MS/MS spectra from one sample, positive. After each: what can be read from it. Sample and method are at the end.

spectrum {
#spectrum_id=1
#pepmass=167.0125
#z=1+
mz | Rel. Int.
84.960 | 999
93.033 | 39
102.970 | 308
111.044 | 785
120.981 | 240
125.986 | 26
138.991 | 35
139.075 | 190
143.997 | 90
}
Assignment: Reads as calcium adduct ion (CaC5H7N2O2+). Elutes at 2.5 min.

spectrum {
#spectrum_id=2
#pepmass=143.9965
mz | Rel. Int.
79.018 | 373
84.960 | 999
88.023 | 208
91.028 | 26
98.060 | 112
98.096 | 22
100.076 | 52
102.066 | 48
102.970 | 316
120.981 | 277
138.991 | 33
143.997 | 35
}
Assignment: Reads as calcium adduct ion (CaC3H6NO3+). Elutes at 2.5 min.

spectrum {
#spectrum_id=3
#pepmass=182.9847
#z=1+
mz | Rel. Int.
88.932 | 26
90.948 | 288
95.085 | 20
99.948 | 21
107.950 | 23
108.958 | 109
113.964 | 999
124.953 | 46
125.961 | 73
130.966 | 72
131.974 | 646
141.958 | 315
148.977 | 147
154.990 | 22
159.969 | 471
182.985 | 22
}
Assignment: Reads as inorganic or metal-containing ion. Elutes at 2.5 min.

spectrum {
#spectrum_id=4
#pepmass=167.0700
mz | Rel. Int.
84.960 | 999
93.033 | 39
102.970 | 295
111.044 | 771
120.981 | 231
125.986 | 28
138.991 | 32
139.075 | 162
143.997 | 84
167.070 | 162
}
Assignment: Composition C9H11O3+; not identified further. Much of the strong signal is not assigned to this ion. Elutes at 2.5 min.

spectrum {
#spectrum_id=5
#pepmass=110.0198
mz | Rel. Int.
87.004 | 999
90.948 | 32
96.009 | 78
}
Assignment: Reads as magnesium adduct ion (MgC2H4N3O+). Elutes at 2.5 min.

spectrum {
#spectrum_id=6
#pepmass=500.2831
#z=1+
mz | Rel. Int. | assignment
84.081 | 15 | C5H10N+
123.117 | 7 | C9H15+
159.065 | 6 | 
202.106 | 5 | 
216.123 | 15 | 
217.126 | 7 | 
241.094 | 7 | C12H14N2NaO2+
290.183 | 16 | 
300.167 | 96 | 
308.193 | 7 | 
326.145 | 6 | 
357.190 | 7 | 
369.189 | 14 | C18H26N4NaO3+ loss of C6H13NO2
387.199 | 14 | C18H28N4NaO4+ loss of C6H11NO
397.181 | 16 | 
435.238 | 6 | 
437.253 | 7 | C23H34N4NaO3+ loss of CH5NO2
455.261 | 14 | C23H36N4NaO4+ loss of CH3NO
470.273 | 109 | C23H37N5NaO4+ loss of CH2O
482.272 | 145 | C24H37N5NaO4+ loss of H2O
500.284 | 999 | precursor
}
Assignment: [M+Na]+ of C24H39N5O5; a weak lead is CC(C)CC(NC(=O)C(CC(C)C)NC(=O)C(Cc1ccccc1)NC(=O)C(N)CO)C(N)=O or something close to it. Class: Polypeptides. Elutes at 2.7 min.

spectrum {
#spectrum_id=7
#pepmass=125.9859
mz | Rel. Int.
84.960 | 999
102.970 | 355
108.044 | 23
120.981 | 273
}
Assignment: Reads as calcium adduct ion (CaC3H4NO2+). Elutes at 2.7 min.

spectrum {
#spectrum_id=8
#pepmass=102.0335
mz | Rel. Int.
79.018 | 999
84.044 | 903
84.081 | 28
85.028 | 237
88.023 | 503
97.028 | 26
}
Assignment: No annotation. Elutes at 2.7 min.

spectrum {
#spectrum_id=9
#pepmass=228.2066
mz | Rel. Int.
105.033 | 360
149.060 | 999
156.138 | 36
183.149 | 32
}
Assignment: Ion formula probably C12H26N3O+. This scan alone may not settle the call. Much of the strong signal is not assigned to this ion. Elutes at 2.7 min.

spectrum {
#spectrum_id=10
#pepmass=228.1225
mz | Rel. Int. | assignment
105.033 | 349 | C7H5O+ benzoyl
149.059 | 999 | C9H9O2+ loss of C2H9NO2
156.138 | 37 | 
}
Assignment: [M+NH4]+ of C11H14O4, probably 2-(2-Hydroxyethoxy)ethyl benzoate, O=C(OCCOCCO)c1ccccc1. Class: Benzene and substituted derivatives. Elutes at 2.7 min.
Structure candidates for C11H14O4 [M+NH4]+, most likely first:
- 2-(2-Hydroxyethoxy)ethyl benzoate, O=C(OCCOCCO)c1ccccc1: 74%
- something else: 26%

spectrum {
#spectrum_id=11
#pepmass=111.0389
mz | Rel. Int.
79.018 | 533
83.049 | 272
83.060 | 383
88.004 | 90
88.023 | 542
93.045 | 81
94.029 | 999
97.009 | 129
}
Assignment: Unknown. Elutes at 2.7 min.

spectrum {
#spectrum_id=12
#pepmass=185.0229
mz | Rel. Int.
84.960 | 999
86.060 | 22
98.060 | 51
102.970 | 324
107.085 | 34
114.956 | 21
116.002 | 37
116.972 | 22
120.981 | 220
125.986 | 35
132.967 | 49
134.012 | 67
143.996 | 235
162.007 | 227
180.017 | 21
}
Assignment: Reads as calcium adduct ion (CaC5H9N2O3+). Elutes at 2.8 min.

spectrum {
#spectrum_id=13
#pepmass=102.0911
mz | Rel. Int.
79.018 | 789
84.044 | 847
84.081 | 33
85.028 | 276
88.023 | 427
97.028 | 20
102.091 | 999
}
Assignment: Composition C5H12NO+; not identified further. Elutes at 2.8 min.

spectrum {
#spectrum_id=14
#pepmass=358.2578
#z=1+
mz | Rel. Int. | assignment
81.070 | 33 | 
84.081 | 50 | C5H10N+
101.023 | 56 | C4H5O3+
102.091 | 999 | C5H12NO+
123.117 | 153 | C9H15+
237.756 | 32 | 
358.258 | 455 | precursor
}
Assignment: Ion formula probably C19H36NO5+. Elutes at 2.8 min.
Structure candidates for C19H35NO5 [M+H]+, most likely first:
- CCCCOC(=O)CCC(=O)OC1CC(C)(C)N(CCO)C(C)(C)C1 (in silico): 12%
- something else: 88%

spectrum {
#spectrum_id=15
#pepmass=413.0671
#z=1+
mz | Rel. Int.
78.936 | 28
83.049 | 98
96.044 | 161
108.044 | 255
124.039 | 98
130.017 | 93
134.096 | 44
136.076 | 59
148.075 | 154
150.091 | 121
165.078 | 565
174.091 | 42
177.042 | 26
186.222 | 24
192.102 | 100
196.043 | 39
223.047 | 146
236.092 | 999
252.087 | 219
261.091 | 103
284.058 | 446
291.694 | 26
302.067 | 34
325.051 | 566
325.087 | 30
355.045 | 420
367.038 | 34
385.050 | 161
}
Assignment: Low-mass fragments fit 150.091 C9H12NO+, 136.076 C8H10NO+. Elutes at 2.9 min.

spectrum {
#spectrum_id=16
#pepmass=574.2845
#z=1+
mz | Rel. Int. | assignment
81.070 | 175 | C6H9+
84.081 | 149 | C5H10N+
95.085 | 31 | 
99.044 | 262 | C5H7O2+
102.091 | 146 | C5H12NO+
115.039 | 149 | C5H7O3+
123.117 | 348 | C9H15+
145.049 | 37 | 
159.065 | 999 | C7H11O4+
176.091 | 30 | 
216.123 | 790 | C10H18NO4+
242.138 | 39 | 
320.134 | 36 | 
360.165 | 659 | C16H26NO8+
386.180 | 36 | 
574.285 | 446 | precursor
}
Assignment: Ion formula probably C27H44NO12+. Elutes at 2.9 min.

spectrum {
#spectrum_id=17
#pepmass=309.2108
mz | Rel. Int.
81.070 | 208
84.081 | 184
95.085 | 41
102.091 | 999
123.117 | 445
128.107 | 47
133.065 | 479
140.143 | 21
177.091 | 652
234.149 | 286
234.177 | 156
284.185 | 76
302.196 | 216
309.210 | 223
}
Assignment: Low-mass fragments fit 123.117 C9H15+, 84.081 C5H10N+, 81.070 C6H9+. Elutes at 2.9 min.

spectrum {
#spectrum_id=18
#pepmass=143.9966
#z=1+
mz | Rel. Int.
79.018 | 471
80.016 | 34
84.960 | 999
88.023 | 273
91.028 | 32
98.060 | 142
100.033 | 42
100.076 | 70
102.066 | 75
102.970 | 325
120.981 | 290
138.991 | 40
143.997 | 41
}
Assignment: Reads as calcium adduct ion (CaC3H6NO3+). Elutes at 2.9 min.

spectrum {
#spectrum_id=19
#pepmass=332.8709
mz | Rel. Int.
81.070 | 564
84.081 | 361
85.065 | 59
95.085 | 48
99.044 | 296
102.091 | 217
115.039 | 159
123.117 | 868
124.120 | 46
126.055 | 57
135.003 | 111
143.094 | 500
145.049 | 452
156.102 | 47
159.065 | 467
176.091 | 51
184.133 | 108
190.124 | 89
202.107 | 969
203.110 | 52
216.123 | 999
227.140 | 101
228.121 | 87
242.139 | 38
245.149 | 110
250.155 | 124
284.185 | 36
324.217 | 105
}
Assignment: Low-mass fragments fit 126.055 C6H8NO2+, 123.117 C9H15+, 115.039 C5H7O3+, 102.091 C5H12NO+, 84.081 C5H10N+, 81.070 C6H9+. Elutes at 2.9 min.

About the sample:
Source: Homo sapiens
Acquired on: Q Exactive
Preparation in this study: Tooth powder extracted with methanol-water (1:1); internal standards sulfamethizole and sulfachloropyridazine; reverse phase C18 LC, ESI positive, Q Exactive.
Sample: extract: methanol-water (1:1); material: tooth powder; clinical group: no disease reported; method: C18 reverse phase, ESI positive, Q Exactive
Project: phase2 1000 teeth
Keywords: Teeth, Stains
